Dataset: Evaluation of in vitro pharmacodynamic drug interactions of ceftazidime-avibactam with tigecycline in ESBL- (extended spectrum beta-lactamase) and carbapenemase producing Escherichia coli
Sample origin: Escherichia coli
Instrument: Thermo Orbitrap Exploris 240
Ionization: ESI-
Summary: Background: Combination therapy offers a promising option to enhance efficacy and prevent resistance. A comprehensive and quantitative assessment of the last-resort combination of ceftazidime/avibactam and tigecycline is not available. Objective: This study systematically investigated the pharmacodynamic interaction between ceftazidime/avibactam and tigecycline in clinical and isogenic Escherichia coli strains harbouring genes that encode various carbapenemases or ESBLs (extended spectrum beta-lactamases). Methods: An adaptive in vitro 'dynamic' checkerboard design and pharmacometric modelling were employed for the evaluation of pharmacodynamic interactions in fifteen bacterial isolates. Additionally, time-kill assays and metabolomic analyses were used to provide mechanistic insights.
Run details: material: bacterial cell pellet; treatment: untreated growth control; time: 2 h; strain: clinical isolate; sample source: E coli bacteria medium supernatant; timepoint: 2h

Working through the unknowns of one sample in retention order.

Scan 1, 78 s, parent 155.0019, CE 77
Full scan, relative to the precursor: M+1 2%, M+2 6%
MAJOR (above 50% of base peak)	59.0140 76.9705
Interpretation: Tentative composition C3H7O5S-. (p = 0.72).
Peak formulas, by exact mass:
76.9705 = CHO2S- loss of C2H6O3
59.0140 = C2H3O2- loss of CH4O3S
Candidates, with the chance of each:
0.06 LLQ, O=S(=O)(O)CC(O)CO as [M-H]-
0.04 methyl hydroxymethanesulfinate, COS(=O)CO as [M+HCOO]-
0.04 1,2,3-trihydroxypropane-1-sulfinic acid, O=S(O)C(O)C(O)CO as [M-H]-
0.86 not listed

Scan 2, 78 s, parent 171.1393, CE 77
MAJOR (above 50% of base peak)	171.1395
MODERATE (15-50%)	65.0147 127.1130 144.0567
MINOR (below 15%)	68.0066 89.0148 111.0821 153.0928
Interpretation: Ion C10H19O2-, likely [M-H]- of C10H20O2; structure open. The spectrum may be mixed.

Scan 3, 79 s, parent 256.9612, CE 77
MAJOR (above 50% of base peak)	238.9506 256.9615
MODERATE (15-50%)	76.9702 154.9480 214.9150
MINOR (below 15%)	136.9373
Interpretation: Likely inorganic or metal-containing ion. (p = 0.80)

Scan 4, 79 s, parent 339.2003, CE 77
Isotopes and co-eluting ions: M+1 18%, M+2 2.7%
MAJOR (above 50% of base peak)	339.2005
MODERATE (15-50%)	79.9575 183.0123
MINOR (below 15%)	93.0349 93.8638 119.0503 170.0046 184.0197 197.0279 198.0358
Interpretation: Reads as calcium adduct ion (CaC13H35N2O3S-). (p = 0.50)

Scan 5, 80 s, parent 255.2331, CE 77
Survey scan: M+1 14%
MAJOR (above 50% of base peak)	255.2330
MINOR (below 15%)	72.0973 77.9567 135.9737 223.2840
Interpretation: The ion is C16H31O2-. May be an in-source fragment.

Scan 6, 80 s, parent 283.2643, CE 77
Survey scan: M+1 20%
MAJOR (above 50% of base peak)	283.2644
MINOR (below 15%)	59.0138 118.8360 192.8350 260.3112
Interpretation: Ion C18H35O2-, likely [M-H]- of C18H36O2; structure open.

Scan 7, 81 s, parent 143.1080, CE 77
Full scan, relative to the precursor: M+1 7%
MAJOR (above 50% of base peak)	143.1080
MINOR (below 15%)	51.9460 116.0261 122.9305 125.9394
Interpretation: The ion is C8H15O2-.

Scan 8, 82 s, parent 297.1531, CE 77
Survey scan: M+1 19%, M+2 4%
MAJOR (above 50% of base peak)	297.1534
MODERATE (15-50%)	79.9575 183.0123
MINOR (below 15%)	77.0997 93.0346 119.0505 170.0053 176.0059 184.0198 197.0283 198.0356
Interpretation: Tentatively 4-decan-3-ylbenzenesulfonic acid, CCCCCCCC(CC)c1ccc(S(=O)(=O)O)cc1 or a related isomer (C16H26O3S, [M-H]-). (p = 0.51).
Peak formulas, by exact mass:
297.1534 = C16H25O3S- precursor
197.0283 = C9H9O3S-
184.0198 = C8H8O3S-•
183.0123 = C8H7O3S-
119.0505 = C8H7O-
93.0346 = C6H5O-
Candidates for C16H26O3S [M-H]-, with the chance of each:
0.26 4-decan-3-ylbenzenesulfonic acid, CCCCCCCC(CC)c1ccc(S(=O)(=O)O)cc1
0.13 4-decan-5-ylbenzenesulfonic acid, CCCCCC(CCCC)c1ccc(S(=O)(=O)O)cc1
0.10 C10-LAS, CCCCCCC(CCC)c1ccc(S(=O)(=O)O)cc1
0.09 4-decan-2-ylbenzenesulfonic acid, CCCCCCCCC(C)c1ccc(S(=O)(=O)O)cc1
0.42 not listed

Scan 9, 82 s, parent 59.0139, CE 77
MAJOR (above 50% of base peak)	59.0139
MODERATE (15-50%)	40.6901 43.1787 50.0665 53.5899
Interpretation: The ion is C2H3O2-. This scan alone may not settle the call. Much of the strong signal is not assigned to this ion.

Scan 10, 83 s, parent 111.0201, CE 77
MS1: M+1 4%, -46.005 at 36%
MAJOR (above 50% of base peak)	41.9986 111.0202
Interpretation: The ion is C4H3N2O2-. This scan alone may not settle the call. (p = 0.98).
Peak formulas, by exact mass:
111.0202 = C4H3N2O2- precursor
41.9986 = CNO- loss of C3H3NO

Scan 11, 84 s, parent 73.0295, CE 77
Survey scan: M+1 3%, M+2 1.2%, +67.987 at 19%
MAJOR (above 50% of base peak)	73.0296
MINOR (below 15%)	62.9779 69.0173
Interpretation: The ion is C3H5O2-. This scan alone may not settle the call.

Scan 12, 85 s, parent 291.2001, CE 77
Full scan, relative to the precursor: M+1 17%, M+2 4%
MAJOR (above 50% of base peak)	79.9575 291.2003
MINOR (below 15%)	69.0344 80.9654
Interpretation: Ion C15H31O3S-, likely [M-H]- of C15H32O3S; structure open. (p = 0.79).
Peak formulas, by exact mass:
291.2003 = C15H31O3S- precursor
80.9654 = HO3S-
Candidates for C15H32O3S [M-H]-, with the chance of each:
0.48 pentadecane-1-sulfonic acid, CCCCCCCCCCCCCCCS(=O)(=O)O
0.03 2-methyltetradecane-1-sulfonic acid, CCCCCCCCCCCCC(C)CS(=O)(=O)O
0.03 13-methyltetradecane-1-sulfonic acid, CC(C)CCCCCCCCCCCCS(=O)(=O)O
0.46 not listed

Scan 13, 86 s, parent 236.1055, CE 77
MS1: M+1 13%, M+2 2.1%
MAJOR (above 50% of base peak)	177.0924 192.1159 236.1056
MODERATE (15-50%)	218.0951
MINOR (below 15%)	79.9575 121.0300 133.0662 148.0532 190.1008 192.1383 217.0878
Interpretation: Precursor loses H2O to 218.0951, CO2 to 192.1159. Candidate ion formulas, none certain: C9H19NO4P-, score 0.15. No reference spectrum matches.

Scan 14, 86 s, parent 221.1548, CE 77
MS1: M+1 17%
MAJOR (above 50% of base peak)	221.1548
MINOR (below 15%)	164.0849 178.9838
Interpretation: The ion is C14H21O2-. May be an in-source fragment.

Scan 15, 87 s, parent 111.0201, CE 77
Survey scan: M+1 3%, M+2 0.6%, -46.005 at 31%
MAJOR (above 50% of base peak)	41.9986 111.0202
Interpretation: The ion is C4H3N2O2-. This scan alone may not settle the call. (p = 0.98).
Peak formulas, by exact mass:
111.0202 = C4H3N2O2- precursor
41.9986 = CNO- loss of C3H3NO
